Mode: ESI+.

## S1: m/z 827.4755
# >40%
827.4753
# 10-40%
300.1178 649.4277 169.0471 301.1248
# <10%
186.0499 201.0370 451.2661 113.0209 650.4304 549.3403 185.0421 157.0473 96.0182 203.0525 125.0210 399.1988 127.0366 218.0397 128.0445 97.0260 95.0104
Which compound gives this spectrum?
C41H72NaO15+; most likely C41H72O15 as [M+Na]+. No structure assigned. Confidence 0.84. RT 374 s.
Assigned peaks: 827.4753 C41H72NaO15+ (precursor) | 649.4277 C35H62NaO9+ loss of C6H10O6 | 549.3403 C29H50NaO8+ | 451.2661 C23H40NaO7+ | 399.1988 C18H32NaO8+ | 203.0525 C6H12NaO6+ | 201.0370 C6H10NaO6+ | 185.0421 C6H10NaO5+ | 169.0471 C6H10NaO4+ | 157.0473 C5H10NaO4+ | 127.0366 C4H8NaO3+ | 125.0210 C4H6NaO3+ | 113.0209 C3H6NaO3+ | 97.0260 C3H6NaO2+ | 95.0104 C3H4NaO2+
Candidates for C41H72O15 [M+Na]+, with the chance of each: CCC(C)CC(C)C=C(C)C(OC1OC(CO)C(O)C(O)C1O)C(C)C=C(C)C(O)C(C)C=C(C)C(O)C(C)C=C(C)C(=O)OC(C(O)CO)C(O)C(O)CO, p=0.04 | CCC(C)CC(C)C=C(C)C(OC1OC(CO)C(O)C(O)C1O)C(C)C=C(C)C(O)C(C)C=C(C)C(O)C(C)C=C(C)C(=O)OC(CO)C(O)C(O)C(O)CO, p=0.04 | CCC(C)CC(C)C=C(C)C(OC1OC(CO)C(O)C(O)C1O)C(C)C=C(C)C(O)C(C)C=C(C)C(O)C(C)C=C(C)C(=O)OCC(O)C(O)C(O)C(O)CO, p=0.04 | not listed, p=0.88

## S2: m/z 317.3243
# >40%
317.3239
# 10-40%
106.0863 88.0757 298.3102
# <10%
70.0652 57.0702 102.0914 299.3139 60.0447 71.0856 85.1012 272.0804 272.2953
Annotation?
The ion is C19H42NO2+. The selected precursor is its M+1 isotope peak. Confidence 0.91. RT 375 s.

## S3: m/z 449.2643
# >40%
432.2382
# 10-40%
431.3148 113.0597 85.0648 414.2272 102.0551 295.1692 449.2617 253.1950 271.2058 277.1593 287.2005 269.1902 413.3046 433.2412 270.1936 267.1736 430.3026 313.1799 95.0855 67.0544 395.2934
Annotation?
Tentative composition C24H37N2O6+. Confidence 0.65. RT 376 s.
Assigned peaks: 449.2617 C24H37N2O6+ (precursor) | 432.2382 C24H34NO6+ loss of NH3 | 414.2272 C24H32NO5+ loss of H2O + NH3 | 313.1799 C20H25O3+ loss of C4H12N2O3 | 287.2005 C19H27O2+ loss of C5H10N2O4 | 271.2058 C19H27O+ loss of C5H10N2O5 | 269.1902 C19H25O+ loss of C5H12N2O5 | 267.1736 C19H23O+ loss of C5H14N2O5 | 253.1950 C19H25+ loss of C5H12N2O6 | 113.0597 C6H9O2+ | 102.0551 C4H8NO2+ | 95.0855 C7H11+ | 85.0648 C5H9O+ | 67.0544 C5H7+

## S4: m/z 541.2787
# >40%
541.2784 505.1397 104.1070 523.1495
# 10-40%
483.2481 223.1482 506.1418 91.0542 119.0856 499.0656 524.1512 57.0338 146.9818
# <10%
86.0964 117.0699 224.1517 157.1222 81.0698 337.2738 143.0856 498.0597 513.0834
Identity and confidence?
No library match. Formula: undetermined. By mass alone: 157.1222 C9H17O2+, 143.0856 C11H11+, 119.0856 C9H11+, 117.0699 C9H9+, 104.1070 C5H14NO+, 91.0542 C7H7+, 86.0964 C5H12N+, 81.0698 C6H9+, 57.0338 C3H5O+. RT 377 s.

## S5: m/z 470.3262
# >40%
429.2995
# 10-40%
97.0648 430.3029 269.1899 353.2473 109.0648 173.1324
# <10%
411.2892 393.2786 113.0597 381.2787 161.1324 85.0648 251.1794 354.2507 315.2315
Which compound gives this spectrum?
Tentative composition C29H44NO4+. This ion alone may not settle the call. Confidence 0.70. RT 378 s.
Assigned peaks: 429.2995 C27H41O4+ loss of C2H3N | 411.2892 C27H39O3+ loss of C2H5NO | 393.2786 C27H37O2+ loss of C2H7NO2 | 353.2473 C24H33O2+ loss of C5H11NO2 | 269.1899 C19H25O+ | 173.1324 C13H17+ | 109.0648 C7H9O+ | 97.0648 C6H9O+

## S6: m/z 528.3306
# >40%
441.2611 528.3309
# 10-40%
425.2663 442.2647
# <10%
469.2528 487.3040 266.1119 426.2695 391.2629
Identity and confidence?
The ion is C31H46NO6+. This scan alone may not settle the call. RT 381 s.

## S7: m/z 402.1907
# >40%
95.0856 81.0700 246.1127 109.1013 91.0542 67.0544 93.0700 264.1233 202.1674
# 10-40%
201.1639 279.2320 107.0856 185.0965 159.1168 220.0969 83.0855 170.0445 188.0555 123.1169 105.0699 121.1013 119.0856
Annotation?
Tentative composition C22H28NO6+. Confidence 0.85. RT 382 s.
Assigned peaks: 264.1233 C14H18NO4+ loss of C8H10O2 | 246.1127 C14H16NO3+ loss of C8H12O3 | 220.0969 C12H14NO3+ loss of C10H14O3 | 201.1639 C15H21+ | 188.0555 C7H10NO5+ | 185.0965 C13H13O+ | 170.0445 C7H8NO4+ | 159.1168 C12H15+ | 123.1169 C9H15+ | 121.1013 C9H13+ | 119.0856 C9H11+ | 109.1013 C8H13+ | 107.0856 C8H11+ | 105.0699 C8H9+ | 95.0856 C7H11+ | 93.0700 C7H9+ | 91.0542 C7H7+ | 83.0855 C6H11+ | 81.0700 C6H9+ | 67.0544 C5H7+
Candidates for C22H27NO6 [M+H]+, with the chance of each: Tirandalydigin, CC(C=CC(O)=C1C(=O)CNC1=O)=CC(C)C1OC2(C)OC(C=CC23CO3)C1C, p=0.19 | not listed, p=0.81

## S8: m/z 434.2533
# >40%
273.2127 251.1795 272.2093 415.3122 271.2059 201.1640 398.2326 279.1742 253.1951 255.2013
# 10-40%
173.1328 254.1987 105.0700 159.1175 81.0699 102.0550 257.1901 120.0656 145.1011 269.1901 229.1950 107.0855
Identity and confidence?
Tentative composition C24H36NO6+. Confidence 0.63. RT 382 s.
Assigned peaks: 398.2326 C24H32NO4+ loss of 2 H2O | 271.2059 C19H27O+ loss of C5H9NO5 | 269.1901 C19H25O+ loss of C5H11NO5 | 257.1901 C18H25O+ loss of C6H11NO5 | 253.1951 C19H25+ loss of C5H11NO6 | 251.1795 C19H23+ loss of C5H13NO6 | 229.1950 C17H25+ | 201.1640 C15H21+ | 173.1328 C13H17+ | 159.1175 C12H15+ | 145.1011 C11H13+ | 120.0656 C4H10NO3+ | 107.0855 C8H11+ | 105.0700 C8H9+ | 102.0550 C4H8NO2+ | 81.0699 C6H9+

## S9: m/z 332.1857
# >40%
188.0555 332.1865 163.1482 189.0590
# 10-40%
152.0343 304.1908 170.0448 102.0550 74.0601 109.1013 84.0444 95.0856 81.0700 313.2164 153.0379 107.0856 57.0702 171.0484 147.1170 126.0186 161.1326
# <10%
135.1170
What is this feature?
The ion is C19H26NO4+. Confidence 1.00. RT 385 s.
Assigned peaks: 332.1865 C19H26NO4+ (precursor) | 304.1908 C18H26NO3+ loss of CO | 170.0448 C7H8NO4+ loss of C12H18 | 163.1482 C12H19+ loss of C7H7NO4 | 161.1326 C12H17+ loss of C7H9NO4 | 152.0343 C7H6NO3+ loss of C12H20O | 147.1170 C11H15+ loss of C8H11NO4 | 135.1170 C10H15+ loss of C9H11NO4 | 126.0186 C5H4NO3+ | 109.1013 C8H13+ | 107.0856 C8H11+ | 102.0550 C4H8NO2+ | 95.0856 C7H11+ | 84.0444 C4H6NO+ | 81.0700 C6H9+ | 74.0601 C3H8NO+ | 57.0702 C4H9+

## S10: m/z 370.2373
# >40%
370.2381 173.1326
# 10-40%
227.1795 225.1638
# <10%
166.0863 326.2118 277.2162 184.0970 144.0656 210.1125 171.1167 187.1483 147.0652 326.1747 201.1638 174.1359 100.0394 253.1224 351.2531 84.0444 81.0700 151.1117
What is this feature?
Tentative composition C23H32NO3+. Confidence 0.81. RT 386 s.
Assigned peaks: 370.2381 C23H32NO3+ (precursor) | 326.2118 C21H28NO2+ loss of C2H4O | 326.1747 C20H24NO3+ loss of C3H8 | 277.2162 C18H29O2+ loss of C5H3NO | 253.1224 C17H17O2+ loss of C6H15NO | 227.1795 C17H23+ loss of C6H9NO3 | 225.1638 C17H21+ loss of C6H11NO3 | 210.1125 C11H16NO3+ loss of C12H16 | 201.1638 C15H21+ loss of C8H11NO3 | 187.1483 C14H19+ loss of C9H13NO3 | 184.0970 C9H14NO3+ loss of C14H18 | 173.1326 C13H17+ loss of C10H15NO3 | 171.1167 C13H15+ loss of C10H17NO3 | 166.0863 C9H12NO2+ | 151.1117 C10H15O+ | 144.0656 C6H10NO3+ | 100.0394 C4H6NO2+ | 84.0444 C4H6NO+ | 81.0700 C6H9+

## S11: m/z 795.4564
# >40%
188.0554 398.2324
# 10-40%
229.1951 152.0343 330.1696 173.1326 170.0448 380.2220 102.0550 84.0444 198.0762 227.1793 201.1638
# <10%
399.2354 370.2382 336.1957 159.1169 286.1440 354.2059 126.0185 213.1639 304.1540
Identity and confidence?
Tentative composition C48H63N2O8+. Confidence 0.77. RT 386 s.
Assigned peaks: 398.2324 C24H32NO4+ | 380.2220 C24H30NO3+ | 370.2382 C23H32NO3+ | 354.2059 C22H28NO3+ | 336.1957 C22H26NO2+ | 330.1696 C19H24NO4+ | 304.1540 C17H22NO4+ | 286.1440 C17H20NO3+ | 229.1951 C17H25+ | 227.1793 C17H23+ | 213.1639 C16H21+ | 201.1638 C15H21+ | 198.0762 C9H12NO4+ | 188.0554 C7H10NO5+ | 173.1326 C13H17+ | 170.0448 C7H8NO4+ | 159.1169 C12H15+ | 152.0343 C7H6NO3+ | 126.0185 C5H4NO3+ | 102.0550 C4H8NO2+ | 84.0444 C4H6NO+

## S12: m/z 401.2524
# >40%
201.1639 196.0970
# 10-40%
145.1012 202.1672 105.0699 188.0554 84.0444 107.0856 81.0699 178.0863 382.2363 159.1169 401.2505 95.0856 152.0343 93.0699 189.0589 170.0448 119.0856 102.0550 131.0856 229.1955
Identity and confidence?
Tentative composition C24H34NO4+. The selected precursor is its M+1 isotope peak. Confidence 0.81. RT 387 s.

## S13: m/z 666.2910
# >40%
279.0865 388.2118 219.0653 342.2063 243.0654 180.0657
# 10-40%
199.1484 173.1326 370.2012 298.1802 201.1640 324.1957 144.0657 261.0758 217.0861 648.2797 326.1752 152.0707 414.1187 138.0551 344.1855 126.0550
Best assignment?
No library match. Ranked ion formulas (unconfirmed): C36H44NO11+ (100% of fragment height). Assuming C36H44NO11+: peaks explained: 648.2797 C36H42NO10+, 414.1187 C21H20NO8+, 388.2118 C22H30NO5+, 370.2012 C22H28NO4+, 344.1855 C20H26NO4+, 342.2063 C21H28NO3+, 326.1752 C20H24NO3+, 324.1957 C21H26NO2+, 298.1802 C19H24NO2+, 279.0865 C14H15O6+, 261.0758 C14H13O5+, 243.0654 C14H11O4+, 219.0653 C12H11O4+, 217.0861 C13H13O3+, 201.1640 C15H21+, 199.1484 C15H19+, 180.0657 C9H10NO3+, 173.1326 C13H17+, 152.0707 C8H10NO2+, 144.0657 C6H10NO3+, 138.0551 C7H8NO2+, 126.0550 C6H8NO2+. Mass differences fit H2O to 648.2797. RT 388 s.

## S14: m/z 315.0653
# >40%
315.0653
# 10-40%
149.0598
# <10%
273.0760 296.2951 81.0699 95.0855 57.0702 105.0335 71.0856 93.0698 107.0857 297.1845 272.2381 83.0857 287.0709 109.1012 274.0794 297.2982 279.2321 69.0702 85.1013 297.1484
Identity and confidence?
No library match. Formula: undetermined. By mass alone: 109.1012 C8H13+, 107.0857 C8H11+, 95.0855 C7H11+, 93.0698 C7H9+, 85.1013 C6H13+, 83.0857 C6H11+, 81.0699 C6H9+, 71.0856 C5H11+, 69.0702 C5H9+, 57.0702 C4H9+. RT 388 s.

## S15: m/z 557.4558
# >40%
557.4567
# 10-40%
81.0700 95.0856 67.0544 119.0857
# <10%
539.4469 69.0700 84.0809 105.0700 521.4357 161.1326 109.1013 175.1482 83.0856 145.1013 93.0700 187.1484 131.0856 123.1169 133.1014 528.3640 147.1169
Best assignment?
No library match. Formula: undetermined. Mass differences fit 2 H2O to 521.4357. By mass alone: 161.1326 C12H17+, 147.1169 C11H15+, 145.1013 C11H13+, 133.1014 C10H13+, 131.0856 C10H11+, 123.1169 C9H15+, 119.0857 C9H11+, 109.1013 C8H13+, 105.0700 C8H9+, 95.0856 C7H11+, 93.0700 C7H9+, 84.0809 C5H10N+, 83.0856 C6H11+, 81.0700 C6H9+, 69.0700 C5H9+, 67.0544 C5H7+. RT 391 s.

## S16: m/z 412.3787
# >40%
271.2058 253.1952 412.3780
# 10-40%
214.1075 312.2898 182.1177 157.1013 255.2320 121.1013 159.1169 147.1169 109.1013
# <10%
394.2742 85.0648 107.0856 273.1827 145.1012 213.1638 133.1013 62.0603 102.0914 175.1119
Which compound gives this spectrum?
The ion is C25H50NO3+. This scan alone may not settle the call. RT 397 s.

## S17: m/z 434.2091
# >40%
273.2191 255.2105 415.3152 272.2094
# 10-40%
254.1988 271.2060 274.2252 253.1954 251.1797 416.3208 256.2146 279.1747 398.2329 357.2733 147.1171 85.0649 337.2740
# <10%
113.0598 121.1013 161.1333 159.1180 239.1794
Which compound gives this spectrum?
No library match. Formula: undetermined. Mass differences fit HCl to 398.2329. By mass alone: 147.1171 C11H15+, 121.1013 C9H13+, 113.0598 C6H9O2+, 85.0649 C5H9O+. RT 400 s.

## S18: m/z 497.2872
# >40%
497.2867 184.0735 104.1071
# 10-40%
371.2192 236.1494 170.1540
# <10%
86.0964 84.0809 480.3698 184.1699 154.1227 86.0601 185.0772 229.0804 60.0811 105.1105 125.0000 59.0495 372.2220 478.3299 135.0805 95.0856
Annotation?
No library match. Formula: undetermined. By mass alone: 170.1540 C10H20NO+, 154.1227 C9H16NO+, 104.1071 C5H14NO+, 86.0964 C5H12N+, 86.0601 C4H8NO+, 84.0809 C5H10N+, 60.0811 C3H10N+, 59.0495 C3H7O+. RT 401 s.

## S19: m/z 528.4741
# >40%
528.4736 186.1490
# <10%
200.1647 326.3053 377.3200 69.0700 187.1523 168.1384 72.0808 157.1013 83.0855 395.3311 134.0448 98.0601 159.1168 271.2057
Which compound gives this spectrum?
Tentative composition C30H62N3O4+. Confidence 0.56. RT 402 s.
Assigned peaks: 528.4736 C30H62N3O4+ (precursor) | 326.3053 C20H40NO2+ | 200.1647 C11H22NO2+ | 186.1490 C10H20NO2+ | 168.1384 C10H18NO+ | 69.0700 C5H9+

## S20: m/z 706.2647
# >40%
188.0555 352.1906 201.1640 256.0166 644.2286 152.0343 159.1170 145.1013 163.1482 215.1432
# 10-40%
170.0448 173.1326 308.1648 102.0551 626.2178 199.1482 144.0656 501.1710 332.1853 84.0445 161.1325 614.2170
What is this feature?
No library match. Ranked ion formulas (unconfirmed): C41H40NO10+ (94% of fragment height). The first would be C41H39NO10 as [M+H]+. Assuming C41H40NO10+: fragments: 644.2286 C39H34NO8+, 626.2178 C39H32NO7+, 614.2170 C38H32NO7+, 501.1710 C33H25O5+, 352.1906 C22H26NO3+, 332.1853 C19H26NO4+, 308.1648 C20H22NO2+, 215.1432 C15H19O+, 201.1640 C15H21+, 199.1482 C15H19+, 188.0555 C7H10NO5+, 173.1326 C13H17+, 170.0448 C7H8NO4+, 163.1482 C12H19+, 161.1325 C12H17+, 159.1170 C12H15+, 152.0343 C7H6NO3+, 145.1013 C11H13+, 144.0656 C6H10NO3+, 102.0551 C4H8NO2+, 84.0445 C4H6NO+. RT 403 s.

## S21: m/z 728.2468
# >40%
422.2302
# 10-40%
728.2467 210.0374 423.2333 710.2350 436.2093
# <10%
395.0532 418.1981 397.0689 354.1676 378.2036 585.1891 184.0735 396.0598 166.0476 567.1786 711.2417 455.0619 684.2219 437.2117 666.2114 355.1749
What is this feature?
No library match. Ranked ion formulas (unconfirmed): C41H39NNaO10+ (97% of fragment height). Mass differences fit H2O to 710.2350. RT 404 s.

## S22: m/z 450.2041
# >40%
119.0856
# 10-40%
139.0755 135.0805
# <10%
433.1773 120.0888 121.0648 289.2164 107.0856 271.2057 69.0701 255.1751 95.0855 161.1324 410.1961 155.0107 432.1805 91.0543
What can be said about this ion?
C24H33ClNO5+; most likely C24H29ClO5 as [M+NH4]+. No structure assigned. This ion alone may not settle the call. Confidence 0.75. RT 408 s.
Assigned peaks: 433.1773 C24H30ClO5+ loss of NH3 | 289.2164 C19H29O2+ loss of C5H4ClNO3 | 139.0755 C8H11O2+ | 135.0805 C9H11O+ | 121.0648 C8H9O+ | 119.0856 C9H11+ | 107.0856 C8H11+

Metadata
Source: Alternaria
Instrument: Q Exactive
Method: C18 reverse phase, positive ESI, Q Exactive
Material: fungal culture extract
Extract: ethyl acetate
Time: 3 weeks
Dataset: Chemical and Genetic Fungal Diversity
